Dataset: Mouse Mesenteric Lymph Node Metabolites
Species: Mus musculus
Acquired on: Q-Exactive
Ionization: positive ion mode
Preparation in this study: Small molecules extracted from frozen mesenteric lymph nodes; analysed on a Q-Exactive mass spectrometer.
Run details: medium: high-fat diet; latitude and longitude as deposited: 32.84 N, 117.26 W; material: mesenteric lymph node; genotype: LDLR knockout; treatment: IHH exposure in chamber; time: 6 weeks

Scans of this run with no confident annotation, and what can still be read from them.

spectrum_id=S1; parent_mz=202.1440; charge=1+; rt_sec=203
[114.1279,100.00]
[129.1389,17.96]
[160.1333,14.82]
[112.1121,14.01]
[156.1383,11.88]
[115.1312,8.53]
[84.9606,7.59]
[M+H]+ of C10H19NO3, probably N-Acetylaminooctanoic acid, CCCCCCC(NC(C)=O)C(=O)O. (p = 0.71).
Ranked candidates for C10H19NO3 [M+H]+: N-Acetylaminooctanoic acid, CCCCCCC(NC(C)=O)C(=O)O, p=71% | not listed, p=29%
Peak formulas, by exact mass: 160.1333: C8H18NO2+ loss of C2H2O | 156.1383: C9H18NO+ loss of CH2O2 | 114.1279: C7H16N+ loss of C3H4O3 | 112.1121: C7H14N+ loss of C3H6O3

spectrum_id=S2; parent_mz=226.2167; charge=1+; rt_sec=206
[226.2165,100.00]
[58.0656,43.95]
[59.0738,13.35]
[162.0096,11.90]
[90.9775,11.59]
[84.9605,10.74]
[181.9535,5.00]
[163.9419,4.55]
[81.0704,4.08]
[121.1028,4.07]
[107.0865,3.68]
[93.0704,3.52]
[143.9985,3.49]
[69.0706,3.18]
Ion C14H28NO+, likely [M+H]+ of C14H27NO; structure open. (p = 0.72).
Peak formulas, by exact mass: 226.2165: C14H28NO+ (precursor) | 107.0865: C8H11+ | 93.0704: C7H9+ | 81.0704: C6H9+ | 69.0706: C5H9+ | 58.0656: C3H8N+

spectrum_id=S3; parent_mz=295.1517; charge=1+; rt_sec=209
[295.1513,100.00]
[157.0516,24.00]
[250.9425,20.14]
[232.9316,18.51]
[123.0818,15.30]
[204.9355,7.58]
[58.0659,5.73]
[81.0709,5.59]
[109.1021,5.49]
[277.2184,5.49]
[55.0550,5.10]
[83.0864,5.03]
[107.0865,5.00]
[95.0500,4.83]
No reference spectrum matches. No formula scored well. Small ions: 123.0818 C8H11O+, 109.1021 C8H13+, 107.0865 C8H11+, 95.0500 C6H7O+, 83.0864 C6H11+, 81.0709 C6H9+, 58.0659 C3H8N+, 55.0550 C4H7+.

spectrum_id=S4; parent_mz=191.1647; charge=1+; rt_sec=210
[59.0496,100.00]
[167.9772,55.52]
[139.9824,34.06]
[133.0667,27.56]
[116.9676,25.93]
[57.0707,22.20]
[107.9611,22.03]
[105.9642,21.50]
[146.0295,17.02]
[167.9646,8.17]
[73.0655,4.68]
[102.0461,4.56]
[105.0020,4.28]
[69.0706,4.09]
Tentative composition C10H23O3+. Some main peaks are unassigned, so the spectrum may be mixed.

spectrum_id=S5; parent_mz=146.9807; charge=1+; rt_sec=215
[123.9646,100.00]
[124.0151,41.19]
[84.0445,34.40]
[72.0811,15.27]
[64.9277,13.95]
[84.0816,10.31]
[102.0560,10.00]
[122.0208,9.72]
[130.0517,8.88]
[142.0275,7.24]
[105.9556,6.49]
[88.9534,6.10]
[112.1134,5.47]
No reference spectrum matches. No formula scored well.

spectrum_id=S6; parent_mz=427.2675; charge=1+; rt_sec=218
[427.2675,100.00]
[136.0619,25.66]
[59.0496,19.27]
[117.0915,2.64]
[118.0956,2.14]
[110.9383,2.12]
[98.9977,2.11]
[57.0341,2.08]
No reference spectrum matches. No formula scored well. Small ions: 59.0496 C3H7O+, 57.0341 C3H5O+.

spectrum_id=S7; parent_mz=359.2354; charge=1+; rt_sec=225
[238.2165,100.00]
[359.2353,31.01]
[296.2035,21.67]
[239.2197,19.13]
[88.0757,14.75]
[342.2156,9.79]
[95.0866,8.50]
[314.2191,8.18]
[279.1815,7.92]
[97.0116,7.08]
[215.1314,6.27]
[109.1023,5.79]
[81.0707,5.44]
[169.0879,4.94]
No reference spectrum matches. Ranked ion formulas (unconfirmed): C18H35N2O3S+ (68% of fragment height). Small ions: 109.1023 C8H13+, 95.0866 C7H11+, 88.0757 C4H10NO+, 81.0707 C6H9+.

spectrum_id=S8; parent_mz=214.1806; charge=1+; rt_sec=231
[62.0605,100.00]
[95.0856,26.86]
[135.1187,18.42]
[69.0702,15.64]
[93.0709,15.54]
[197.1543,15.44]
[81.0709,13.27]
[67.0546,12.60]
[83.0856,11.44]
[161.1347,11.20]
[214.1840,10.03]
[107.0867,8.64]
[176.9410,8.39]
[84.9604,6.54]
The ion is C12H24NO2+. (p = 1.00).
Peak formulas, by exact mass: 197.1543: C12H21O2+ loss of NH3 | 107.0867: C8H11+ | 95.0856: C7H11+ | 93.0709: C7H9+ | 83.0856: C6H11+ | 81.0709: C6H9+ | 69.0702: C5H9+ | 67.0546: C5H7+ | 62.0605: C2H8NO+

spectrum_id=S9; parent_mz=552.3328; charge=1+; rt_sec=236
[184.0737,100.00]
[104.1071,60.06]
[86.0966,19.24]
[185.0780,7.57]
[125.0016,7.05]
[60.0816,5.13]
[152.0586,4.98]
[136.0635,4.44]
Tentatively the lipid LPC 18:2;O2 (C26H50NO9P, [M+H]+). (p = 0.91).
Peak formulas, by exact mass: 184.0737: C5H15NO4P+ | 104.1071: C5H14NO+ | 86.0966: C5H12N+ | 60.0816: C3H10N+

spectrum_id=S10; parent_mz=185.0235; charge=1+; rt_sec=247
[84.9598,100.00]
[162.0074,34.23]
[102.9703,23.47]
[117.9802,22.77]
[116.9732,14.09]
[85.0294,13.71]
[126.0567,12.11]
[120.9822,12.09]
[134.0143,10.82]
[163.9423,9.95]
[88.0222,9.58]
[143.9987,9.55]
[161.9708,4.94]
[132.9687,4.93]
Reads as inorganic or metal-containing ion. (p = 0.80)

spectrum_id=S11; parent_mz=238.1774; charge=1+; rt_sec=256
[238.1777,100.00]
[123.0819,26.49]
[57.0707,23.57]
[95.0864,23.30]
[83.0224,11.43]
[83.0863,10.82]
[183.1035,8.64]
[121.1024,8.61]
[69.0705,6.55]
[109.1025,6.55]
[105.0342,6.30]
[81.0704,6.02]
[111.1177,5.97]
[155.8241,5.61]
The ion is C12H25NNaO2+. Another ion of the same compound would help confirm this. (p = 0.98).
Peak formulas, by exact mass: 238.1777: C12H25NNaO2+ (precursor) | 121.1024: C9H13+ | 111.1177: C8H15+ | 109.1025: C8H13+ | 95.0864: C7H11+ | 83.0863: C6H11+ | 81.0704: C6H9+ | 69.0705: C5H9+ | 57.0707: C4H9+

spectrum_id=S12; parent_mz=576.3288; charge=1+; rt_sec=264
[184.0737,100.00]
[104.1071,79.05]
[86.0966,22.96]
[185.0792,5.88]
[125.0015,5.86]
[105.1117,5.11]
Ion C28H51NO9P+, likely [M+H]+ of C28H50NO9P; structure open. (p = 0.97).
Peak formulas, by exact mass: 184.0737: C5H15NO4P+ | 104.1071: C5H14NO+ | 86.0966: C5H12N+

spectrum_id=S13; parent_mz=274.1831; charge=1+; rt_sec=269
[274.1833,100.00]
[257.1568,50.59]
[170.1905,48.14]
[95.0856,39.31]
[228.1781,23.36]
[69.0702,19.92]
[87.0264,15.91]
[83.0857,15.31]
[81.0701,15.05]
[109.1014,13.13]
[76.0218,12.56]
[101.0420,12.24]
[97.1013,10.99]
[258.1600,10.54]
Tentatively 2-decyl-1,3-thiazolidine-4-carboxylic acid, CCCCCCCCCCC1NC(C(=O)O)CS1 or a related isomer (C14H27NO2S, [M+H]+). (p = 0.58).
Ranked candidates for C14H27NO2S [M+H]+: 2-decyl-1,3-thiazolidine-4-carboxylic acid, CCCCCCCCCCC1NC(C(=O)O)CS1, p=58% | not listed, p=42%
Peak formulas, by exact mass: 274.1833: C14H28NO2S+ (precursor) | 257.1568: C14H25O2S+ loss of NH3 | 228.1781: C13H26NS+ loss of CH2O2 | 170.1905: C11H24N+ | 109.1014: C8H13+ | 101.0420: C5H9S+ | 97.1013: C7H13+ | 95.0856: C7H11+ | 87.0264: C4H7S+ | 83.0857: C6H11+ | 81.0701: C6H9+ | 76.0218: C2H6NS+ | 69.0702: C5H9+

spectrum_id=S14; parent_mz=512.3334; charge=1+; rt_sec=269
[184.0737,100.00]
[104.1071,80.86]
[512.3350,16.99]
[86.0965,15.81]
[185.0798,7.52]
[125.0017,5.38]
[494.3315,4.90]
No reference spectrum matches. Ranked ion formulas (unconfirmed): C24H51NO8P+ (79% of fragment height). Small ions: 104.1071 C5H14NO+, 86.0965 C5H12N+. Commonly read as 104.1071 (choline), though other structures fit.

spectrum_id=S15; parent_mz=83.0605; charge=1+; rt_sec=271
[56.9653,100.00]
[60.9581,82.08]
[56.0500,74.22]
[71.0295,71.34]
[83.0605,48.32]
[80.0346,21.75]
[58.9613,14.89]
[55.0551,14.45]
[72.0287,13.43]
Tentative composition C4H7N2+. The call may need more than this one scan. Some main peaks are unassigned, so the spectrum may be mixed.

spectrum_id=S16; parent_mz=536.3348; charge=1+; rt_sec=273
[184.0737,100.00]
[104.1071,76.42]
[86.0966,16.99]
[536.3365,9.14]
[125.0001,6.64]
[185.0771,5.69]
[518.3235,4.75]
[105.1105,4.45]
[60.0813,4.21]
Tentatively the lipid LPC 18:2;O (C26H50NO8P, [M+H]+). (p = 0.95).
Peak formulas, by exact mass: 536.3365: C26H51NO8P+ (precursor) | 518.3235: C26H49NO7P+ loss of H2O | 184.0737: C5H15NO4P+ | 125.0001: C2H6O4P+ | 104.1071: C5H14NO+ | 86.0966: C5H12N+ | 60.0813: C3H10N+

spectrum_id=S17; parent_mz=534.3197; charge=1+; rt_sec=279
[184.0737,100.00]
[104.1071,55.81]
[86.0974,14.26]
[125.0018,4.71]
Likely the lipid PC 18:2 (C26H48NO8P, [M+H]+). (p = 0.88).
Peak formulas, by exact mass: 184.0737: C5H15NO4P+ | 104.1071: C5H14NO+ | 86.0974: C5H12N+

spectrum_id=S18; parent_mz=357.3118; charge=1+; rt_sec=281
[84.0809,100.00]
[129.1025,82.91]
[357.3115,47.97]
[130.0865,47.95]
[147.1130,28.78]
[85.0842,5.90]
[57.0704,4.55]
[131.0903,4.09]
Ion C20H41N2O3+, likely [M+H]+ of C20H40N2O3; structure open. (p = 0.96).
Ranked candidates for C20H40N2O3 [M+H]+: N6-myristoyl lysine, CCCCCCCCCCCCCC(=O)NCCCCC(N)C(=O)O, p=13% | Lys-C14:0, CCCCCCCCCCCCCC(=O)NC(CCCCN)C(=O)O, p=13% | not listed, p=74%
Peak formulas, by exact mass: 357.3115: C20H41N2O3+ (precursor) | 147.1130: C6H15N2O2+ | 130.0865: C6H12NO2+ | 129.1025: C6H13N2O+ | 84.0809: C5H10N+ | 57.0704: C4H9+

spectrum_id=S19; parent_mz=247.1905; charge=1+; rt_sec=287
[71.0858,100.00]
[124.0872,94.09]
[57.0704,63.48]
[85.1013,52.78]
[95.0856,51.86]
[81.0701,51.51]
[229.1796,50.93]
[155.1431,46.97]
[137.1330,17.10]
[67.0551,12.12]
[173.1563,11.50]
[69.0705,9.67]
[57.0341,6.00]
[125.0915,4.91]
Likely the lipid MG 10:0 (C13H26O4, [M+H]+). (p = 0.72).
Peak formulas, by exact mass: 229.1796: C13H25O3+ loss of H2O | 155.1431: C10H19O+ loss of C3H8O3 | 137.1330: C10H17+ | 95.0856: C7H11+ | 85.1013: C6H13+ | 81.0701: C6H9+ | 71.0858: C5H11+ | 69.0705: C5H9+ | 67.0551: C5H7+ | 57.0704: C4H9+ | 57.0341: C3H5O+

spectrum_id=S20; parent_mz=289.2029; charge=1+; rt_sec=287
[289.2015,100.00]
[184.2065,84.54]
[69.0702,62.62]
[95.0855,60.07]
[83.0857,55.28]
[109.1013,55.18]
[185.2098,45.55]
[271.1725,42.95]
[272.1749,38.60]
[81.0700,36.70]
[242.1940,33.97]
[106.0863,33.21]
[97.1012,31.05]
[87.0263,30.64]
Ion C15H30NO2S+, likely [M+H]+ of C15H29NO2S; structure open. The selected precursor is its M+1 isotope peak. (p = 0.86)

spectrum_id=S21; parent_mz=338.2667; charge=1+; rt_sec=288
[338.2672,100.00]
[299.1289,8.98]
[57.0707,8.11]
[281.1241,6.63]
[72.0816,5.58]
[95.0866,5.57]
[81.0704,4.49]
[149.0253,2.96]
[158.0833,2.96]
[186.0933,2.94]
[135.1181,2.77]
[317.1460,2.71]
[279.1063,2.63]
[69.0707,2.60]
The ion is C18H37NNaO3+. Another ion of the same compound would help confirm this. (p = 0.97).
Peak formulas, by exact mass: 338.2672: C18H37NNaO3+ (precursor) | 135.1181: C10H15+ | 95.0866: C7H11+ | 81.0704: C6H9+ | 72.0816: C4H10N+ | 69.0707: C5H9+ | 57.0707: C4H9+

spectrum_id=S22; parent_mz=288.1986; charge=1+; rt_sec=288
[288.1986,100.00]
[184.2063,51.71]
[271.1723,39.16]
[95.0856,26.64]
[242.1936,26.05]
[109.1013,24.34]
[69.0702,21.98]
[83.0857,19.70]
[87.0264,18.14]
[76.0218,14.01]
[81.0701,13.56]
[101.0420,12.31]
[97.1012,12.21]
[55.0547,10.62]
Tentatively 2-undecyl-1,3-thiazolidine-4-carboxylic Acid, CCCCCCCCCCCC1NC(C(=O)O)CS1 or a related isomer (C15H29NO2S, [M+H]+). (p = 0.57).
Ranked candidates for C15H29NO2S [M+H]+: 2-undecyl-1,3-thiazolidine-4-carboxylic Acid, CCCCCCCCCCCC1NC(C(=O)O)CS1, p=57% | 2-undecan-2-yl-1,3-thiazolidine-4-carboxylic acid, CCCCCCCCCC(C)C1NC(C(=O)O)CS1, p=10% | not listed, p=33%
Peak formulas, by exact mass: 288.1986: C15H30NO2S+ (precursor) | 271.1723: C15H27O2S+ loss of NH3 | 242.1936: C14H28NS+ loss of CH2O2 | 184.2063: C12H26N+ | 109.1013: C8H13+ | 101.0420: C5H9S+ | 97.1012: C7H13+ | 95.0856: C7H11+ | 87.0264: C4H7S+ | 83.0857: C6H11+ | 81.0701: C6H9+ | 76.0218: C2H6NS+ | 69.0702: C5H9+ | 55.0547: C4H7+

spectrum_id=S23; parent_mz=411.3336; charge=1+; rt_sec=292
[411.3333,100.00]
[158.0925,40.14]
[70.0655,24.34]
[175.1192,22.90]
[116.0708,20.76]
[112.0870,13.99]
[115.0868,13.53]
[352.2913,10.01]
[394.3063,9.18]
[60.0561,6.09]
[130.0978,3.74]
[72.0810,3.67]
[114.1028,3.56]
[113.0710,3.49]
Tentatively the lipid FA 16:1 amide of arginine (C22H42N4O3, [M+H]+). (p = 0.79).
Peak formulas, by exact mass: 411.3333: C22H43N4O3+ (precursor) | 394.3063: C22H40N3O3+ loss of NH3 | 175.1192: C6H15N4O2+ | 158.0925: C6H12N3O2+ | 130.0978: C5H12N3O+ | 116.0708: C5H10NO2+ | 115.0868: C5H11N2O+ | 114.1028: C5H12N3+ | 113.0710: C5H9N2O+ | 112.0870: C5H10N3+ | 72.0810: C4H10N+ | 70.0655: C4H8N+

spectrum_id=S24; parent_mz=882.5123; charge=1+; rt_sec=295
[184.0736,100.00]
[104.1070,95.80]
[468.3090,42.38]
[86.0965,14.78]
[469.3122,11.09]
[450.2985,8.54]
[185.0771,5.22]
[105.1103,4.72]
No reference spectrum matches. No formula scored well. Small ions: 104.1070 C5H14NO+, 86.0965 C5H12N+. Commonly read as 104.1070 (choline), though other structures fit.

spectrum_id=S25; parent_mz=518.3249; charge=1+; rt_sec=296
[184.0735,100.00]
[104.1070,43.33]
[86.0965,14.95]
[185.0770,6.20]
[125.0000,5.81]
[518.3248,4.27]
Tentative composition C24H50NNaO7P+. Another ion of the same compound would help confirm this. (p = 0.90).
Peak formulas, by exact mass: 518.3248: C24H50NNaO7P+ (precursor) | 104.1070: C5H14NO+ | 86.0965: C5H12N+

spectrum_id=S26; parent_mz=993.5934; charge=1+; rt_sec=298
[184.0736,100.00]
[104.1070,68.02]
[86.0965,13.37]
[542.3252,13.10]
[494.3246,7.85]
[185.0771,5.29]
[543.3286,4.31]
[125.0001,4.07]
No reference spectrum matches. No formula scored well. Small ions: 104.1070 C5H14NO+, 86.0965 C5H12N+. Commonly read as 104.1070 (choline), though other structures fit.

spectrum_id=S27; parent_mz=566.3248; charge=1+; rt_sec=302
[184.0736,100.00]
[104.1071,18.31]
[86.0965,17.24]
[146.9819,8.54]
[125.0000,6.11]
Tentative composition C28H50NNaO7P+. Class: Glycerophospholipids. Another ion of the same compound would help confirm this. (p = 0.86).
Peak formulas, by exact mass: 146.9819: C2H5NaO4P+ | 104.1071: C5H14NO+ | 86.0965: C5H12N+

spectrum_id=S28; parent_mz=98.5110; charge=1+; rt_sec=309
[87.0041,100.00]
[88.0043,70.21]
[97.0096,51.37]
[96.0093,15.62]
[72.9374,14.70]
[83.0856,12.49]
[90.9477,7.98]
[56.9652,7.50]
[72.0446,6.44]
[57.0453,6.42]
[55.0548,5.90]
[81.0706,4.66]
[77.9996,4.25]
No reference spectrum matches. No formula scored well.

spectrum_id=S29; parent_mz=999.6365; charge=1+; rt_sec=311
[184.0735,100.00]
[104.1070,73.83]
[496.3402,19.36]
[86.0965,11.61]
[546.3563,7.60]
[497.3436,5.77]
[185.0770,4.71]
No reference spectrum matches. No formula scored well. Small ions: 104.1070 C5H14NO+, 86.0965 C5H12N+. Commonly read as 104.1070 (choline), though other structures fit.
